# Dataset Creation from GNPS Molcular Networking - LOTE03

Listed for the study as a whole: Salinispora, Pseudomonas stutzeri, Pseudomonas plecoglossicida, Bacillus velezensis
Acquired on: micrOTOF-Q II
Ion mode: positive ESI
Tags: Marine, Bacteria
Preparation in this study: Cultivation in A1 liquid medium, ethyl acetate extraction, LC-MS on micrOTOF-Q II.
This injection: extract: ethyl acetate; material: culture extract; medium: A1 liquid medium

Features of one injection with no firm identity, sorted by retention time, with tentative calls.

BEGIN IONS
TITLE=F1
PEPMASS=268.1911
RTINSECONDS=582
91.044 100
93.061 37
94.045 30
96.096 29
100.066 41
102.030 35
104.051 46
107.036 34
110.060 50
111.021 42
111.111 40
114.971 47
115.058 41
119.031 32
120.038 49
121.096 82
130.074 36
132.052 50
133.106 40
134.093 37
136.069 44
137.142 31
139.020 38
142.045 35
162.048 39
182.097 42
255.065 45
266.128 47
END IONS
Unknown.

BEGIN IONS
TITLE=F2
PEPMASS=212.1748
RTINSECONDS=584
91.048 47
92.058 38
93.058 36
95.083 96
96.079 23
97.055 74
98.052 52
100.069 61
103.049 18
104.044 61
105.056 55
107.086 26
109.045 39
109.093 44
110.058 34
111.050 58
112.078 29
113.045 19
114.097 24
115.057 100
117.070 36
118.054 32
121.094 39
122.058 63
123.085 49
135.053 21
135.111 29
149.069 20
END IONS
No annotation.

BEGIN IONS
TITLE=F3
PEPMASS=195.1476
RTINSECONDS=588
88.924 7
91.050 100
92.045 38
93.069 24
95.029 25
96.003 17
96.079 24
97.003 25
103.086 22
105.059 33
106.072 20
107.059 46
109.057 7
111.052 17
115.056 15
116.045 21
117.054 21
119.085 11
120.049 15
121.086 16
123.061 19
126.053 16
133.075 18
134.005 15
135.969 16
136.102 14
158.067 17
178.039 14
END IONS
By mass alone: 103.086 C4H11N2O+.

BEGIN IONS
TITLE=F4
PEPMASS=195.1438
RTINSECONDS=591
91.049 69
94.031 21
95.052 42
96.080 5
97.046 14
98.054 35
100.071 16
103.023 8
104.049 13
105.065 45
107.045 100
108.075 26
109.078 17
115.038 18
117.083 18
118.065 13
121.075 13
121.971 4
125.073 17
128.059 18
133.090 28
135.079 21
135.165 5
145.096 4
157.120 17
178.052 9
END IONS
By mass alone: 105.065 C3H9N2O2+.

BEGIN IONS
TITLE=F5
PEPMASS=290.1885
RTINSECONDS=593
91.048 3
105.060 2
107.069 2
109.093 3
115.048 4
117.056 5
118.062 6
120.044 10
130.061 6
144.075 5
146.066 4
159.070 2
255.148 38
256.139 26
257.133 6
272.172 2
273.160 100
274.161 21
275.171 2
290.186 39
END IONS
Losses from the precursor: NH3 to 273.160. Formula candidates: C16H24N3O2+ (score 0.87, explains 55%). The first would be C16H23N3O2 as [M+H]+. Assuming C16H24N3O2+: assigned ions: 273.160 C16H21N2O2+, 255.148 C16H19N2O+, 130.061 C4H8N3O2+, 120.044 C7H6NO+, 118.062 C3H8N3O2+.

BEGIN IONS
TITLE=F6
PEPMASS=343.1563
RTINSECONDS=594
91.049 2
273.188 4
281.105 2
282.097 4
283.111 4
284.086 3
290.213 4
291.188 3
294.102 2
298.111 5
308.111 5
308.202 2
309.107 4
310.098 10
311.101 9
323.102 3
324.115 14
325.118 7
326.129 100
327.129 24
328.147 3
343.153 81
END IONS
Tentative composition C21H19N4O+.
Peak formulas, by exact mass: 326.129: C21H16N3O+ (NH3 lost) | 343.153: C21H19N4O+ precursor

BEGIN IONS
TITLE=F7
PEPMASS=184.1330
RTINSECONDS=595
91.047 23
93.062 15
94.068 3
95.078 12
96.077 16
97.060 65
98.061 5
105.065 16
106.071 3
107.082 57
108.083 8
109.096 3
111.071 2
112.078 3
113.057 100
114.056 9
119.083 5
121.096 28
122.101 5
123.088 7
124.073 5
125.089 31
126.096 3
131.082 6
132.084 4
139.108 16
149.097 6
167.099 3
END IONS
By mass alone: 114.056 C5H8NO2+.

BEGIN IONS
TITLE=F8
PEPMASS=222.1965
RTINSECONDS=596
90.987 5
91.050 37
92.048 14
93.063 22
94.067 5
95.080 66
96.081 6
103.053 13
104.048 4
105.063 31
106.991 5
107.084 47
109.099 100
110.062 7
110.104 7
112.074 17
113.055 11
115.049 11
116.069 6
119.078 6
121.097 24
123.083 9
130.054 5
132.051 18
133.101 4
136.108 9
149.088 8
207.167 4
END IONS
Unknown.

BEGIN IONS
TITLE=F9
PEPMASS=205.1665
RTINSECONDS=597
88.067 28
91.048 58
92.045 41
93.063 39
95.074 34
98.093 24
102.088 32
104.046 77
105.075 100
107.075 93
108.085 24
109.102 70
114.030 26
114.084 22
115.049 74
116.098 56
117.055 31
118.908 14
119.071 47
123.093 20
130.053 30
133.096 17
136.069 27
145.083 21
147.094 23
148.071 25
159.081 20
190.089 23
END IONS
By mass alone: 133.096 C5H13N2O2+, 109.102 C8H13+.

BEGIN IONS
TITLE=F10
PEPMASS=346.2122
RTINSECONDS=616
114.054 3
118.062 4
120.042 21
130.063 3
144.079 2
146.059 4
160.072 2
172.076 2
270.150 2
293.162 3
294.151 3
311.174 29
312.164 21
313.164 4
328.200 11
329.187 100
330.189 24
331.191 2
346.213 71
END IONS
Tentative composition C19H28N3O3+.
Peak formulas, by exact mass: 311.174: C19H23N2O2+ (H2O + NH3 lost) | 328.200: C19H26N3O2+ (H2O lost) | 329.187: C19H25N2O3+ (NH3 lost) | 346.213: C19H28N3O3+ precursor

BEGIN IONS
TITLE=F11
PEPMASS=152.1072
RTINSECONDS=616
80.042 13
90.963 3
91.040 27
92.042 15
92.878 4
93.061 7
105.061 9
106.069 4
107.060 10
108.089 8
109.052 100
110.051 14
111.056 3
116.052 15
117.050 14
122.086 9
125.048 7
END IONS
Likely formula C9H13NO ([M+H]+, ion C9H14NO+).

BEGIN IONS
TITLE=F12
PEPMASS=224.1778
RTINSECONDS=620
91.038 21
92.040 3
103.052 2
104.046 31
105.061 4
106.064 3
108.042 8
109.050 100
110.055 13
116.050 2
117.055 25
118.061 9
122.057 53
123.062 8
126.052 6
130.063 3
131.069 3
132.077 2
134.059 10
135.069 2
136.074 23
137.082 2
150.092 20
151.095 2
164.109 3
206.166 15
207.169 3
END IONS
Losses from the precursor: H2O to 206.166.

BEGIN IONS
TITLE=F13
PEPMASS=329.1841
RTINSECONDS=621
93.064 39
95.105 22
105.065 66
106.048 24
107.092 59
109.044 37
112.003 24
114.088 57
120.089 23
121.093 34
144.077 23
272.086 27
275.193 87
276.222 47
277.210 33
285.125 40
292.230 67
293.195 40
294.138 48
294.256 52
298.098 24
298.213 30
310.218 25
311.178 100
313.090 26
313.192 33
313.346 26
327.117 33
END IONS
By mass alone: 112.003 C4H2NO3+, 106.048 C3H8NO3+.

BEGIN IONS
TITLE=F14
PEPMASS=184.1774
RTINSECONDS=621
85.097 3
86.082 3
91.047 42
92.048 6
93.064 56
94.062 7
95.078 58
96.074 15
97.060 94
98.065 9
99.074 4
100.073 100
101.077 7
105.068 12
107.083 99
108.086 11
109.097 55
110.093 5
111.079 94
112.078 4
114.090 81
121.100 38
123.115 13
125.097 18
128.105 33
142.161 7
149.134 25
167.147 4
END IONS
Unassigned.

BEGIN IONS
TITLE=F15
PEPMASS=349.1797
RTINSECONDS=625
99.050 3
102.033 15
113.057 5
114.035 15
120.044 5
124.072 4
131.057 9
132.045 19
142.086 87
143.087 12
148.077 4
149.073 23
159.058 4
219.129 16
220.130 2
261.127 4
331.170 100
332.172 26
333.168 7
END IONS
Tentative composition C15H29N2O5S+.
Peak formulas, by exact mass: 102.033: C7H4N+ | 120.044: C7H6NO+ | 132.045: C8H6NO+ | 142.086: C7H12NO2+ | 148.077: C9H10NO+ | 149.073: C5H13N2OS+ | 261.127: C11H21N2O3S+ (C4H8O2 lost) | 331.170: C15H27N2O4S+ (H2O lost)

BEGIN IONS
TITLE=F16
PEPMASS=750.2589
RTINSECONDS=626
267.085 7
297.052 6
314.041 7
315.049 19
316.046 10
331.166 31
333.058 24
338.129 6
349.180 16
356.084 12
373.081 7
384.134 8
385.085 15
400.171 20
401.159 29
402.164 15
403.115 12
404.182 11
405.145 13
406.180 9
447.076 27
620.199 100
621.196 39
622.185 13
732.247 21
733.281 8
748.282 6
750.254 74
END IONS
Losses from the precursor: H2O to 732.247. Formula candidates: C35H44NO17+ (score 0.26, explains 100%).

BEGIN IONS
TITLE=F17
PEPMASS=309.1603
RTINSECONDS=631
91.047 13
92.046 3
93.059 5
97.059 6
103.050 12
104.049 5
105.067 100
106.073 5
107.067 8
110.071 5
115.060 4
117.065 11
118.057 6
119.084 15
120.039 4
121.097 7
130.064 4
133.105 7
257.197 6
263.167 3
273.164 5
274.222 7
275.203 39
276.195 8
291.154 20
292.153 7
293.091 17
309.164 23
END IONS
Tentative composition C19H21N2O2+.
Peak formulas, by exact mass: 103.050: C3H7N2O2+ | 104.049: C7H6N+ | 105.067: C3H9N2O2+ | 117.065: C4H9N2O2+ (C15H12 lost) | 121.097: C4H13N2O2+ (C15H8 lost)

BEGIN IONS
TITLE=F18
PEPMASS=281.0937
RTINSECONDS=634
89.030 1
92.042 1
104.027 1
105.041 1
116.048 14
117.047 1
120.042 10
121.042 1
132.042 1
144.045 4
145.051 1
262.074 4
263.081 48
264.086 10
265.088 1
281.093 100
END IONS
Tentative composition C16H13N2O3+.
Peak formulas, by exact mass: 144.045: C9H6NO+ (C7H7NO2 lost) | 263.081: C16H11N2O2+ (H2O lost) | 281.093: C16H13N2O3+ precursor

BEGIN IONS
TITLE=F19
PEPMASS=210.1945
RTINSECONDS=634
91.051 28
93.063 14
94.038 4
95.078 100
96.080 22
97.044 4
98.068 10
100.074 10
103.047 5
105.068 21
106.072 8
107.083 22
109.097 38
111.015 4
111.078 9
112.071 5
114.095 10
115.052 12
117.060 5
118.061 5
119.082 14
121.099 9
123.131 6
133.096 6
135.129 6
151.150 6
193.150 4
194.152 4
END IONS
No confident match or formula.
